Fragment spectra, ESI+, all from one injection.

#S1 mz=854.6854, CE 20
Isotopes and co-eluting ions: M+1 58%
109.100 5 C8H13+
121.105 4
139.150 8
145.101 4 C11H13+
147.115 5
149.136 8
161.135 6
184.069 8
184.078 4
203.181 6
229.196 6 C17H25+
246.118 10
255.211 41 C19H27+
256.213 5
256.226 7 C15H30NO2+
262.258 5
277.820 6
297.258 10 C22H33+
299.261 7
305.260 5
311.269 15
312.278 6
389.271 9 C24H37O4+
395.367 100 C29H47+
396.375 40 C29H48+•
407.278 10 C24H39O5+
425.277 5
677.672 5
Annotation: [M+NH4]+ of C53H88O7; a weak lead is CCCCCCC=CCC=CCCCCCCCC(=O)OCC1OC(OC2CCC3(C)C(=CCC4C3CCC3(C)C(C(C)C=CC(C)C(C)C)CCC43)C2)C(O)C(O)C1O or something close to it. Likely class: Steroids and steroid derivatives. Estimated probability 0.52. Elutes at 350 s.
Ranked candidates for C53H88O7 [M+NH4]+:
- C=C(C)C(CC)CCC(C)C1CCC2C3CC=C4CC(OC5OC(COC(=O)CCCCCCCC=CCC=CCCCCC)C(O)C(O)C5O)CCC4(C)C3CCC12C, p=0.10
- CCCCCCC=CCC=CCCCCCCCC(=O)OCC1OC(OC2CCC3(C)C(=CCC4C3CCC3(C)C(C(C)C=CC(C)C(C)C)CCC43)C2)C(O)C(O)C1O, p=0.06
- something else, p=0.84

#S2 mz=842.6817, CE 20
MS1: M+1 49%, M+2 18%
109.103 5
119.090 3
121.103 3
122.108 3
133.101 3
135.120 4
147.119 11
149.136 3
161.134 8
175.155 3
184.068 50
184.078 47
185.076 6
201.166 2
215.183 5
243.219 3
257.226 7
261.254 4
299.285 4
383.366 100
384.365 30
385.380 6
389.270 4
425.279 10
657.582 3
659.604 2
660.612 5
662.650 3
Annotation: Ion formula probably C52H92NO7+. A better scan would help confirm this. Elutes at 349 s.

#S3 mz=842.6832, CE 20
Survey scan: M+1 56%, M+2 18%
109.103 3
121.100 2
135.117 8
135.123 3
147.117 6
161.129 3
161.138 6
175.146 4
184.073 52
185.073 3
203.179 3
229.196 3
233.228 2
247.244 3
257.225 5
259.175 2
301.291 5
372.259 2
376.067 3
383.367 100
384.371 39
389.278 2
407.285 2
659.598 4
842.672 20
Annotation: By mass alone: 147.117 C11H15+, 135.117 C10H15+. Elutes at 348 s.

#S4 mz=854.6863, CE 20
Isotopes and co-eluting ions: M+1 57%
139.152 15
145.100 3
147.120 5
149.133 5 C11H17+
159.118 4
161.109 3
161.135 6
184.077 5 C12H10NO+
187.142 7
201.169 4
217.191 4
241.186 3
245.229 9
255.211 51 C19H27+
256.213 9
286.209 3
291.242 6
297.259 9 C22H33+
303.236 4
311.273 16 C23H35+
315.231 4 C21H31O2+
389.268 15 C24H37O4+
395.365 100 C29H47+
396.358 24
396.380 9
405.269 3
407.281 17 C24H39O5+
854.676 5
Annotation: [M+NH4]+ of C53H88O7; a weak lead is CCCCCCC=CCC=CCCCCCCCC(=O)OCC1OC(OC2CCC3(C)C(=CCC4C3CCC3(C)C(C(C)C=CC(C)C(C)C)CCC43)C2)C(O)C(O)C1O or something close to it. Likely class: Steroids and steroid derivatives. Estimated probability 0.51. Elutes at 349 s.
Ranked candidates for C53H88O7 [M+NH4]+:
- CCCCCC=CCC=CCCCCCCCC(=O)OCC1OC(OC2CCC3(C)C(=CCC4C3CCC3(C)C(C(C)C=CC(CC)C(C)C)CCC43)C2)C(O)C(O)C1O, p=0.30
- CCCCCCC=CCC=CCCCCCCCC(=O)OCC1OC(OC2CCC3(C)C(=CCC4C3CCC3(C)C(C(C)C=CC(C)C(C)C)CCC43)C2)C(O)C(O)C1O, p=0.22
- something else, p=0.48

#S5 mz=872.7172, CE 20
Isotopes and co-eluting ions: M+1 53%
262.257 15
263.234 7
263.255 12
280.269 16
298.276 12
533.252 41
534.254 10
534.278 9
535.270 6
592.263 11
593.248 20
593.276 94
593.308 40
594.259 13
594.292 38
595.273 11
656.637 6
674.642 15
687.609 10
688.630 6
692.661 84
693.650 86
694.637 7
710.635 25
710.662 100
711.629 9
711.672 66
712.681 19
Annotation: Composition C50H98NO10+; not identified further. A better scan would help confirm this. Elutes at 347 s.

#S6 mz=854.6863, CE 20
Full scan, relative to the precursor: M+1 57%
121.111 5
123.117 5 C9H15+
135.122 5
139.149 13 C10H19+
145.062 5
159.121 4
161.137 8
175.147 11 C13H19+
184.074 9
187.149 5 C14H19+
201.173 4
203.193 5
207.213 4
231.173 4
255.215 33
256.217 4
297.254 5
311.265 4
311.281 9
312.276 5
344.269 6
371.261 7
389.261 7
395.366 100 C29H47+
396.369 26
407.271 4
671.593 7 C44H79O4+
854.676 8
Annotation: [M+NH4]+ of C53H88O7; a weak lead is CCCCCCC=CCC=CCCCCCCCC(=O)OCC1OC(OC2CCC3(C)C(=CCC4C3CCC3(C)C(C(C)C=CC(C)C(C)C)CCC43)C2)C(O)C(O)C1O or something close to it. Likely class: Steroids and steroid derivatives. Estimated probability 0.51. Elutes at 348 s.
Ranked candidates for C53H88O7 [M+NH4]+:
- C=C(C)C(CC)CCC(C)C1CCC2C3CC=C4CC(OC5OC(COC(=O)CCCCCCCC=CCC=CCCCCC)C(O)C(O)C5O)CCC4(C)C3CCC12C, p=0.10
- CCCCCCC=CCC=CCCCCCCCC(=O)OCC1OC(OC2CCC3(C)C(=CCC4C3CCC3(C)C(C(C)C=CC(C)C(C)C)CCC43)C2)C(O)C(O)C1O, p=0.06
- something else, p=0.84

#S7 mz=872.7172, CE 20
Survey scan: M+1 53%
262.251 11
263.242 4
263.264 4
280.259 26
281.270 5
298.274 11 C18H36NO2+
412.396 17 C29H50N+
533.247 26
533.276 11
534.261 26
592.270 12
593.267 48
593.293 17
594.282 32
595.270 6
674.640 19 C48H82O+•
675.638 6
687.642 8
688.634 10
692.632 42 C47H82NO2+
692.660 59
693.620 7 C47H81O3+
693.656 39 C48H85O2+
694.670 11 C44H88NO4+
710.663 100 C44H88NO5+
711.667 59 C48H87O3+
712.674 18 C48H88O3+•
811.567 5
Annotation: Probably HexCer 44:1;O4, C50H97NO10, as [M+H]+. Estimated probability 0.85. Elutes at 347 s.

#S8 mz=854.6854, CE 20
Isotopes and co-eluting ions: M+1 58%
139.149 9 C10H19+
163.155 4
173.132 5 C13H17+
175.144 4
184.080 8
189.165 4 C14H21+
203.187 7
255.201 18
255.213 39
256.211 9
256.226 5 C15H30NO2+
264.244 4
269.222 4
273.203 10
297.257 5 C22H33+
309.236 6
311.275 11 C23H35+
371.260 7
389.263 4
395.366 100 C29H47+
396.374 26 C29H48+•
397.369 5
407.288 10
425.290 9 C24H41O6+
815.643 5
831.659 4
843.723 4
854.698 11
Annotation: [M+NH4]+ of C53H88O7; a weak lead is CCCCCCC=CCC=CCCCCCCCC(=O)OCC1OC(OC2CCC3(C)C(=CCC4C3CCC3(C)C(C(C)C=CC(C)C(C)C)CCC43)C2)C(O)C(O)C1O or something close to it. Likely class: Steroids and steroid derivatives. Estimated probability 0.51. Elutes at 349 s.
Ranked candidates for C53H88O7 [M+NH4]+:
- CCCCCC=CCC=CCCCCCCCC(=O)OCC1OC(OC2CCC3(C)C(=CCC4C3CCC3(C)C(C(C)C=CC(CC)C(C)C)CCC43)C2)C(O)C(O)C1O, p=0.30
- CCCCCCC=CCC=CCCCCCCCC(=O)OCC1OC(OC2CCC3(C)C(=CCC4C3CCC3(C)C(C(C)C=CC(C)C(C)C)CCC43)C2)C(O)C(O)C1O, p=0.13
- something else, p=0.57

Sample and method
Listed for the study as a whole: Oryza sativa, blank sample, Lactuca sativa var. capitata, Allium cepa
MS platform: Waters Xevo G2 Q-Tof
Sample: tissue: leaf, stem; growth med: soil (Bonsol II, promix and vermiculite); organism: Lactuca sativa var. capitata; cultivar: Steady classic
Study: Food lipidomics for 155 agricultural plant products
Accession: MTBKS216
